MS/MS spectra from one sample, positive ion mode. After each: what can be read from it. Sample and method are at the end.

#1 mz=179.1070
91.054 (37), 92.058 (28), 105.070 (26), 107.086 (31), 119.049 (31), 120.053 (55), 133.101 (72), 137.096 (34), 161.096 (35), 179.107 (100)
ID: Ion C11H15O2+, likely [M+H]+ of C11H14O2; structure open. Confidence 0.75. RT 529 s.
Peaks: 91.054 C7H7+ loss of C4H8O2; 105.070 C8H9+ loss of C3H6O2; 107.086 C8H11+ loss of C3H4O2; 119.049 C8H7O+ loss of C3H8O; 133.101 C10H13+ loss of CH2O2; 137.096 C9H13O+ loss of C2H2O; 161.096 C11H13O+ loss of H2O; 179.107 C11H15O2+ precursor
Candidates, with the chance of each: 0.19 Loliolide, CC1(C)CC(O)CC2(C)OC(=O)C=C12 as [M+H-H2O]+; 0.04 4a,7-dimethyl-6,8a-dihydro-5H-chromen-2-one, CC1=CC2OC(=O)C=CC2(C)CC1 as [M+H]+; 0.77 not listed

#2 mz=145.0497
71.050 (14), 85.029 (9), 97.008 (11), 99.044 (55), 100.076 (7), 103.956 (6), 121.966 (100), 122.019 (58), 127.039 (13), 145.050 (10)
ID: The ion is C6H9O4+. Much of the strong signal is not assigned to this ion. RT 532 s.

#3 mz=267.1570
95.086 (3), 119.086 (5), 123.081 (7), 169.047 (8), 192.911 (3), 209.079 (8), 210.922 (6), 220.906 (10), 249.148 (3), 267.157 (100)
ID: Precursor loses H2O to 249.148. Small ions: 95.086 C7H11+. No confident formula. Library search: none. RT 532 s.

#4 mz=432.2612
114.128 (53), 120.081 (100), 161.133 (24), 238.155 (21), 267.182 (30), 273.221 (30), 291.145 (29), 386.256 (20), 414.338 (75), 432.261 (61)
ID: Ion C22H34N5O4+, likely [M+H]+ of C22H33N5O4; structure open. Confidence 0.82. RT 532 s.
Peaks: 114.128 C7H16N+; 120.081 C8H10N+; 161.133 C12H17+; 238.155 C12H20N3O2+; 267.182 C13H23N4O2+; 273.221 C19H29O+; 291.145 C14H19N4O3+; 386.256 C21H32N5O2+ loss of CH2O2; 432.261 C22H34N5O4+ precursor

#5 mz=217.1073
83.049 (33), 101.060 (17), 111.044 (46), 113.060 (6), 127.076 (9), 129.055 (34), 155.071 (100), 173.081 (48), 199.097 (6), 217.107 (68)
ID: [M+H]+ of C10H16O5; best candidate, uncertain: Lactone G (AA-DEG), O=C1CCCCC(=O)OCCOCCO1. Confidence 0.61. RT 536 s.
Peaks: 83.049 C5H7O+; 101.060 C5H9O2+; 111.044 C6H7O2+; 113.060 C6H9O2+; 127.076 C7H11O2+ loss of C3H6O3; 129.055 C6H9O3+ loss of C4H8O2; 155.071 C8H11O3+ loss of C2H6O2; 173.081 C8H13O4+ loss of C2H4O; 199.097 C10H15O4+ loss of H2O; 217.107 C10H17O5+ precursor
Candidates for C10H16O5 [M+H]+, with the chance of each: 0.61 Lactone G (AA-DEG), O=C1CCCCC(=O)OCCOCCO1; 0.39 not listed

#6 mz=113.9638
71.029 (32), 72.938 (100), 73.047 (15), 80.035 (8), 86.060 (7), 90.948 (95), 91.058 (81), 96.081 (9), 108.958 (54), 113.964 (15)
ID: Probably not a sample metabolite as such: iron adduct ion, FeC2H4NO+. Confidence 0.97. RT 537 s.

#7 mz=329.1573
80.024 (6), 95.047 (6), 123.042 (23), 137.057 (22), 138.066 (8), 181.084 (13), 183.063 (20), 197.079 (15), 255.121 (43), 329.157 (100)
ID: Ion C14H26NaO7+, likely [M+Na]+ of C14H26O7; structure open. Confidence 0.81. RT 538 s.
Peaks: 95.047 C4H8NaO+; 123.042 C5H8NaO2+; 137.057 C6H10NaO2+; 181.084 C8H14NaO3+; 183.063 C7H12NaO4+; 197.079 C8H14NaO4+; 255.121 C11H20NaO5+ loss of C3H6O2; 329.157 C14H26NaO7+ precursor

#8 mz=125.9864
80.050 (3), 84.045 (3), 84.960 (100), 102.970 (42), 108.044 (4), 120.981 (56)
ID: Probably not a sample metabolite as such: calcium adduct ion, CaC3H4NO2+. Confidence 0.65. RT 539 s.

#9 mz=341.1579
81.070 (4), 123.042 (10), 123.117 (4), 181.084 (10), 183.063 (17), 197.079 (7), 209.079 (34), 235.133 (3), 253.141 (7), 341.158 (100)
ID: Best ion formula, uncertain: C15H26NaO7+. Confidence 0.60. RT 539 s.
Peaks: 81.070 C6H9+; 123.042 C5H8NaO2+; 123.117 C9H15+; 181.084 C8H14NaO3+; 183.063 C7H12NaO4+; 197.079 C8H14NaO4+; 209.079 C9H14NaO4+; 235.133 C14H19O3+; 253.141 C12H22NaO4+ loss of C3H4O3; 341.158 C15H26NaO7+ precursor

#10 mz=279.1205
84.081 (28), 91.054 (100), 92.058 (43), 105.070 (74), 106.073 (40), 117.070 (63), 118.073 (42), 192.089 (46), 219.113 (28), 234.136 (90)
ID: Small ions: 117.070 C9H9+, 105.070 C8H9+, 91.054 C7H7+, 84.081 C5H10N+. Possible markers: 91.054 (benzyl or tropylium), 84.081 (lysine or pipecolate immonium). No confident formula. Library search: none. RT 541 s.

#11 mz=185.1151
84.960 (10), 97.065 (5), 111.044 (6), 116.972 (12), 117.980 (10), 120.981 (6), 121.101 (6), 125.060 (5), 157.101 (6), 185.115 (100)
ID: Likely inorganic or metal-containing ion. A better scan would help confirm this. Confidence 0.78. RT 544 s.

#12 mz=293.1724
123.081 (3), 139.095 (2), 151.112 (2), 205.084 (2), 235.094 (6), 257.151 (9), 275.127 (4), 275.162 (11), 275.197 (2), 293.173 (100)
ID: Ion C15H26NaO4+, likely [M+Na]+ of C15H26O4; structure open. Confidence 0.80. RT 548 s.
Peaks: 123.081 C8H11O+; 151.112 C10H15O+; 205.084 C10H14NaO3+ loss of C5H12O; 235.094 C11H16NaO4+ loss of C4H10; 275.162 C15H24NaO3+ loss of H2O; 293.173 C15H26NaO4+ precursor

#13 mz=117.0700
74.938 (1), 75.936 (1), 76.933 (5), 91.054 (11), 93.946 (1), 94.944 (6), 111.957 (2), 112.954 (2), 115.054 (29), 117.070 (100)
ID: The ion is C9H9+. RT 549 s.

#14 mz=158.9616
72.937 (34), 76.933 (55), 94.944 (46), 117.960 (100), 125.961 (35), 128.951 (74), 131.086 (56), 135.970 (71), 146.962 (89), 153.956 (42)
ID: Likely inorganic or metal-containing ion. Confidence 0.80. RT 549 s.

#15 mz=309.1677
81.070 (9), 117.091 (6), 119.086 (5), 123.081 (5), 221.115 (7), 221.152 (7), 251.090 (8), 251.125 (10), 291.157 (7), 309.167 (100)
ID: Ion C15H26NaO5+, likely [M+Na]+ of C15H26O5; structure open. Confidence 0.74. RT 553 s.
Peaks: 81.070 C6H9+; 117.091 C6H13O2+; 119.086 C9H11+; 123.081 C8H11O+; 221.115 C11H18NaO3+ loss of C4H8O2; 221.152 C12H22NaO2+ loss of C3H4O3; 251.090 C11H16NaO5+ loss of C4H10; 251.125 C12H20NaO4+ loss of C3H6O; 291.157 C15H24NaO4+ loss of H2O; 309.167 C15H26NaO5+ precursor

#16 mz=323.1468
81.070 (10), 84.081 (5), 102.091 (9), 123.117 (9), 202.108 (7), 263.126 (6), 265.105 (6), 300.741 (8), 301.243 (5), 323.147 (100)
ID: Precursor loses C2H4O2 to 263.126. Small ions: 123.117 C9H15+, 84.081 C5H10N+, 81.070 C6H9+. Possible markers: 84.081 (lysine or pipecolate immonium). No confident formula. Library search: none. RT 553 s.

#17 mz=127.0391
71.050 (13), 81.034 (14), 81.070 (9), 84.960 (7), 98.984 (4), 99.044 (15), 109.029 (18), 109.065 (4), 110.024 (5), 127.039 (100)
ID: The ion is C6H7O3+. A better scan would help confirm this. Confidence 0.97. RT 554 s.
Peaks: 71.050 C4H7O+ loss of C2O2; 81.034 C5H5O+ loss of CH2O2; 99.044 C5H7O2+ loss of CO; 109.029 C6H5O2+ loss of H2O; 127.039 C6H7O3+ precursor

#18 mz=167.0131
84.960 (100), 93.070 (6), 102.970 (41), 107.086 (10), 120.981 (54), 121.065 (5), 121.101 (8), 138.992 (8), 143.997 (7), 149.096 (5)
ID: Probably not a sample metabolite as such: calcium adduct ion, CaC5H7N2O2+. Confidence 0.54. RT 557 s.

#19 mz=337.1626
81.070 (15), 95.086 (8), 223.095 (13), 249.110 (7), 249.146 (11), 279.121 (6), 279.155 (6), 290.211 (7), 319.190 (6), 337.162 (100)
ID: Small ions: 95.086 C7H11+, 81.070 C6H9+. No confident formula. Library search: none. RT 557 s.

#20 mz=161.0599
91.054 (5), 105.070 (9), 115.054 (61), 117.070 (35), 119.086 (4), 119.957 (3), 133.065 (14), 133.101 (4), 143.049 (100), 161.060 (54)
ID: Ion C10H9O2+, likely [M+H]+ of C10H8O2; structure open. Confidence 0.88. RT 558 s.
Peaks: 91.054 C7H7+ loss of C3H2O2; 105.070 C8H9+ loss of C2O2; 115.054 C9H7+ loss of CH2O2; 117.070 C9H9+ loss of CO2; 133.065 C9H9O+ loss of CO; 143.049 C10H7O+ loss of H2O; 161.060 C10H9O2+ precursor

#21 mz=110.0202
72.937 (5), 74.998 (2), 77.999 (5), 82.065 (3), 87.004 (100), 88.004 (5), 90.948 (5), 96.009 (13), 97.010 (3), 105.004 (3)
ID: Probably not a sample metabolite as such: magnesium adduct ion, MgC2H4N3O+. Confidence 0.92. RT 559 s.

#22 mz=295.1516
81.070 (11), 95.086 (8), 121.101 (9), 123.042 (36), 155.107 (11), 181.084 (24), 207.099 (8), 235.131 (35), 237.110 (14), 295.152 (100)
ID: Ion C14H24NaO5+, likely [M+Na]+ of C14H24O5; structure open. Confidence 0.72. RT 560 s.
Peaks: 81.070 C6H9+; 95.086 C7H11+; 121.101 C9H13+; 123.042 C5H8NaO2+; 155.107 C9H15O2+; 181.084 C8H14NaO3+; 207.099 C10H16NaO3+ loss of C4H8O2; 235.131 C12H20NaO3+ loss of C2H4O2; 237.110 C11H18NaO4+ loss of C3H6O; 295.152 C14H24NaO5+ precursor

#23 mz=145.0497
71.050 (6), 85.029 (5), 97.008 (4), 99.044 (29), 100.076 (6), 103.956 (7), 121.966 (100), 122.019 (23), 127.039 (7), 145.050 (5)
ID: The ion is C6H9O4+. Much of the strong signal is not assigned to this ion. RT 561 s.

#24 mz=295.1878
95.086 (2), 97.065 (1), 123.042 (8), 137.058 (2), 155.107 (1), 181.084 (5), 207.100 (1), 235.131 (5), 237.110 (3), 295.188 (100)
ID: Best ion formula, uncertain: C15H28NaO4+. Confidence 0.70. RT 561 s.
Peaks: 95.086 C7H11+; 97.065 C6H9O+; 123.042 C5H8NaO2+; 137.058 C6H10NaO2+; 155.107 C9H15O2+; 181.084 C8H14NaO3+; 207.100 C10H16NaO3+ loss of C5H12O; 235.131 C12H20NaO3+ loss of C3H8O; 237.110 C11H18NaO4+ loss of C4H10; 295.188 C15H28NaO4+ precursor

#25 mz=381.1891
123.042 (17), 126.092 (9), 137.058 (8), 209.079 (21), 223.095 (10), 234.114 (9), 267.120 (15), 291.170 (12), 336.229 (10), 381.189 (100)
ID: Small ions: 126.092 C7H12NO+. No confident formula. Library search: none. RT 562 s.

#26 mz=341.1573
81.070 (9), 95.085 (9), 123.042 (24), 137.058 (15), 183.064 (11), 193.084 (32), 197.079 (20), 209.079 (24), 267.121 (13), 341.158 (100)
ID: Ion C15H26NaO7+, likely [M+Na]+ of C15H26O7; structure open. Confidence 0.79. RT 562 s.
Peaks: 81.070 C6H9+; 95.085 C7H11+; 123.042 C5H8NaO2+; 137.058 C6H10NaO2+; 183.064 C7H12NaO4+; 193.084 C9H14NaO3+; 197.079 C8H14NaO4+; 209.079 C9H14NaO4+; 267.121 C12H20NaO5+ loss of C3H6O2; 341.158 C15H26NaO7+ precursor

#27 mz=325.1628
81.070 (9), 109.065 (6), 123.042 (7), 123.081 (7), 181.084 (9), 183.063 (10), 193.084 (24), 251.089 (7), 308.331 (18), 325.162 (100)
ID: Ion C15H26NaO6+, likely [M+Na]+ of C15H26O6; structure open. Confidence 0.80. RT 563 s.
Peaks: 81.070 C6H9+; 109.065 C7H9O+; 123.042 C5H8NaO2+; 123.081 C8H11O+; 181.084 C8H14NaO3+; 183.063 C7H12NaO4+; 193.084 C9H14NaO3+; 251.089 C11H16NaO5+ loss of C4H10O; 325.162 C15H26NaO6+ precursor

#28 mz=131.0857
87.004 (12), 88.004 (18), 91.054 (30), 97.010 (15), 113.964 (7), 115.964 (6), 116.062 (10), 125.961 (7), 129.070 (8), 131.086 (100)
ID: Best ion formula, uncertain: C10H11+. RT 564 s.

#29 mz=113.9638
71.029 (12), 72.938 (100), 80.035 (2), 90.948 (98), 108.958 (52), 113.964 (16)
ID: Probably not a sample metabolite as such: iron adduct ion, FeC2H4NO+. Confidence 0.97. RT 565 s.

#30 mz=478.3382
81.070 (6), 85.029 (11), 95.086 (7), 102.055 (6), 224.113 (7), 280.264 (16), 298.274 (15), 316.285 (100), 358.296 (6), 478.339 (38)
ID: Tentatively the lipid HexCer 18:0;O2 (C24H47NO8, [M+H]+). Confidence 0.59. RT 565 s.
Peaks: 81.070 C6H9+; 85.029 C4H5O2+; 95.086 C7H11+; 102.055 C4H8NO2+; 224.113 C8H18NO6+; 280.264 C18H34NO+; 298.274 C18H36NO2+; 316.285 C18H38NO3+; 358.296 C20H40NO4+; 478.339 C24H48NO8+ precursor

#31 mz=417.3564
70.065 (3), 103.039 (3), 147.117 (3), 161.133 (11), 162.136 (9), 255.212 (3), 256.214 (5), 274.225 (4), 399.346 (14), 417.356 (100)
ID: The ion is C27H46NO2+. What was isolated is the M+1 isotope of that ion. Confidence 0.93. RT 566 s.

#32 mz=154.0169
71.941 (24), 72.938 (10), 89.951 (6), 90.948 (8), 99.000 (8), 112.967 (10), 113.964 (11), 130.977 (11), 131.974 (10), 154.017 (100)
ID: Best ion formula, uncertain: C6H5ClN3+. RT 567 s.

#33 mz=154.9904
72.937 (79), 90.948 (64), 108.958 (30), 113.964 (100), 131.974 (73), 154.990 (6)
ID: Likely inorganic or metal-containing ion. Confidence 0.80. RT 571 s.

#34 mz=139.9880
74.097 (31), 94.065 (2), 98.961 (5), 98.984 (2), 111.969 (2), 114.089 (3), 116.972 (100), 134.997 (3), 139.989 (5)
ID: Likely inorganic or metal-containing ion. Confidence 0.80. RT 572 s.

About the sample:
Organism: Solanum lycopersicum
Mass spectrometer: Q Exactive
Preparation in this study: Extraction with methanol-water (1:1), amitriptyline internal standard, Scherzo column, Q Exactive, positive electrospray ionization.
Sample metadata: method: Scherzo column, positive ESI, Q Exactive; material: Surface; extract: moist swab (50% ethanol)
Project: Tomato Endophyte Positive Mode
Keywords: Tomato, Endophyte
